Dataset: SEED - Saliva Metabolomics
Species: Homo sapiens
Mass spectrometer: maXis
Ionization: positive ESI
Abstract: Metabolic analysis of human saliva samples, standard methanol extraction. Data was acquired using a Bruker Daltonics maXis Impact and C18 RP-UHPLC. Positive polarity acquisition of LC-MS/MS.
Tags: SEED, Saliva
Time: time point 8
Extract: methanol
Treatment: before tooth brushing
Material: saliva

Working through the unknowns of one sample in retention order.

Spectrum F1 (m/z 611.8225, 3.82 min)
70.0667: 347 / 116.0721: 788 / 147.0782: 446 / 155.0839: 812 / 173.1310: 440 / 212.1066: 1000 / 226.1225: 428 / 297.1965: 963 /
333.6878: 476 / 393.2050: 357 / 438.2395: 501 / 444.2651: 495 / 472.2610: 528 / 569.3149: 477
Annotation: By mass alone: 116.0721 C5H10NO2+. No confident formula. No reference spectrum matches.

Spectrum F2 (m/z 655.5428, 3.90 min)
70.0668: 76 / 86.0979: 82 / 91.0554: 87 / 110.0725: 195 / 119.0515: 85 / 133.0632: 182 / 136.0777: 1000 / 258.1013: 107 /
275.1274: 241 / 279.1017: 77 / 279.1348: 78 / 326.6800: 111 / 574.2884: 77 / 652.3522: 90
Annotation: By mass alone: 91.0554 C7H7+, 86.0979 C5H12N+. No confident formula. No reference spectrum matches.

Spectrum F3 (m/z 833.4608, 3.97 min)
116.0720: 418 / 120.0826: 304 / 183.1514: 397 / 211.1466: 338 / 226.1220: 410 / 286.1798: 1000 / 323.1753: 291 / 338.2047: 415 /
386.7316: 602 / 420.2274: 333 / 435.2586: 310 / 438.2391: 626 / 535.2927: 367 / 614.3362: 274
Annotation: By mass alone: 116.0720 C5H10NO2+. No confident formula. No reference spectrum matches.

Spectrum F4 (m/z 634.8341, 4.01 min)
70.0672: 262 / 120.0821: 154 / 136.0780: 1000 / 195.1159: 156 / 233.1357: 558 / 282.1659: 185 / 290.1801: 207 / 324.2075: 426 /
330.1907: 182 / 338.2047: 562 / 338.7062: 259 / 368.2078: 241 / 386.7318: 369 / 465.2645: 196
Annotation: By mass alone: 120.0821 C8H10N+. No confident formula. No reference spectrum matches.

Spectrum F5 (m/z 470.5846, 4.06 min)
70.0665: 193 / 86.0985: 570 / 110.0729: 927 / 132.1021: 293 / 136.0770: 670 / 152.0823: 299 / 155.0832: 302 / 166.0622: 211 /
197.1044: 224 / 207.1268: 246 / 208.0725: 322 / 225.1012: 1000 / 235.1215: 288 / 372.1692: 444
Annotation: By mass alone: 136.0770 C8H10NO+, 70.0665 C4H8N+. No confident formula. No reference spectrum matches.

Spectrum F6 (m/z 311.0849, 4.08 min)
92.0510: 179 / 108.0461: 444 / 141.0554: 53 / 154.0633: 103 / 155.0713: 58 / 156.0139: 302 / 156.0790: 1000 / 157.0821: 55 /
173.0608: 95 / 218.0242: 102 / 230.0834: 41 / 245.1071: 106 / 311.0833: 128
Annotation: Likely Sulfadimethoxine, COc1cc(NS(=O)(=O)c2ccc(N)cc2)nc(OC)n1 or a close isomer (C12H14N4O4S, [M+H]+). (p = 0.76).
Structure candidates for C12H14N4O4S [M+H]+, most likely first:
Sulfadimethoxine, COc1cc(NS(=O)(=O)c2ccc(N)cc2)nc(OC)n1 0.37
Sulfadoxine, COc1ncnc(NS(=O)(=O)c2ccc(N)cc2)c1OC 0.11
sulphamoprine, COc1cc(OC)nc(NS(=O)(=O)c2ccc(N)cc2)n1 0.04
other 0.48
Peak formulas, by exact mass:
m/z 92.0510 C6H6N+
m/z 141.0554 C7H9O3+ (C5H6N4OS lost)
m/z 154.0633 C8H10O3+•
m/z 155.0713 C8H11O3+ (C4H4N4OS lost)
m/z 218.0242 C6H8N3O4S+ (C6H7N lost)
m/z 311.0833 C12H15N4O4S+ precursor

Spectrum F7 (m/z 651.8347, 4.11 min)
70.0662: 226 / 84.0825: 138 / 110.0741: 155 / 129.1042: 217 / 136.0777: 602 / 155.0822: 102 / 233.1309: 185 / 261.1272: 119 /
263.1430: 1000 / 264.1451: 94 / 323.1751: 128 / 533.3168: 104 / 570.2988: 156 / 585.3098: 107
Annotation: By mass alone: 70.0662 C4H8N+. No confident formula. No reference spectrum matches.

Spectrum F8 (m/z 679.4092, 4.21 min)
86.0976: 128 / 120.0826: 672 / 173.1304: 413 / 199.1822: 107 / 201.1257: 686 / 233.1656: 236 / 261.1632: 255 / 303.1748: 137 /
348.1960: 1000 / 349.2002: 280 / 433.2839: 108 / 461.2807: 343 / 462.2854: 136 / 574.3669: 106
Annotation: Ion C33H55N6O9+, likely [M+H]+ of C33H54N6O9; structure open. A better scan would help confirm this. (p = 0.91).
Peak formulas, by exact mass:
m/z 86.0976 C5H12N+
m/z 173.1304 C8H17N2O2+
m/z 199.1822 C11H23N2O+
m/z 201.1257 C12H15N3+•
m/z 233.1656 C14H21N2O+
m/z 261.1632 C20H21+
m/z 303.1748 C22H23O+
m/z 461.2807 C24H37N4O5+

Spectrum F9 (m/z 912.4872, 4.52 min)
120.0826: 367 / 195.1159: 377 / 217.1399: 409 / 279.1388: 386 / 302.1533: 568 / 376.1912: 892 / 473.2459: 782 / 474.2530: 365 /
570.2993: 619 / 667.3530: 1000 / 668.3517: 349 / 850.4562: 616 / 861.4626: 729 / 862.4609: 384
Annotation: No confident formula. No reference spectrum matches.

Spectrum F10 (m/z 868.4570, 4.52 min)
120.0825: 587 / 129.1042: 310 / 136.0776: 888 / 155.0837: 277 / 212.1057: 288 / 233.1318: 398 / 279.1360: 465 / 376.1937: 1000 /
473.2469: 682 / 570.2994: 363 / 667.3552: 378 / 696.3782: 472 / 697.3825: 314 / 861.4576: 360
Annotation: No confident formula. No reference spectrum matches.

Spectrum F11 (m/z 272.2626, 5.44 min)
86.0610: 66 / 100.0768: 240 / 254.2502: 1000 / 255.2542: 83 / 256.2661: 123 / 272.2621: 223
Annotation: No confident formula. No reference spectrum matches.

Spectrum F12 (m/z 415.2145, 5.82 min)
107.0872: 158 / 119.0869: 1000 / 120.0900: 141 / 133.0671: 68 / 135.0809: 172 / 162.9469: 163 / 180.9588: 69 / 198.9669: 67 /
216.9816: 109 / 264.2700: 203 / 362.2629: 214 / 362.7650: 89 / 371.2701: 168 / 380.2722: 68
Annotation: Ion C24H31O6+, likely [M+H]+ of C24H30O6; structure open. (p = 0.73).
Peak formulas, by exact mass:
m/z 119.0869 C9H11+
m/z 135.0809 C9H11O+

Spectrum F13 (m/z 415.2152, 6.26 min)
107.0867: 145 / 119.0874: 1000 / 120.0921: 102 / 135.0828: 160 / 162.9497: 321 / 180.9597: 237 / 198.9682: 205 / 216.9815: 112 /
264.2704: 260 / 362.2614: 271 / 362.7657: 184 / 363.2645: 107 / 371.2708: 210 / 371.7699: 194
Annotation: Best ion formula, uncertain: C24H31O6+. Some main peaks are unassigned, so the spectrum may be mixed.

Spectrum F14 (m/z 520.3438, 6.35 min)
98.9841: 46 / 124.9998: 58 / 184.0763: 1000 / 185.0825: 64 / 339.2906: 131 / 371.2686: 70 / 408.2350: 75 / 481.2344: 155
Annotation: Tentatively the lipid LPC 18:2 (C26H50NO7P, [M+H]+). (p = 0.51).
Peak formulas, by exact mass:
m/z 98.9841 H4O4P+
m/z 124.9998 C2H6O4P+
m/z 184.0763 C12H10NO+
m/z 339.2906 C21H39O3+ (C5H12NO4P lost)

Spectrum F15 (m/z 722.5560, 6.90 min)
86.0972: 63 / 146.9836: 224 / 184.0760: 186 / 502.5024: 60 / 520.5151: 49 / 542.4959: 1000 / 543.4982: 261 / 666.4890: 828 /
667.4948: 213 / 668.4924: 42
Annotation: Ion C40H77NNaO8+, likely [M+Na]+ of C40H77NO8; structure open.
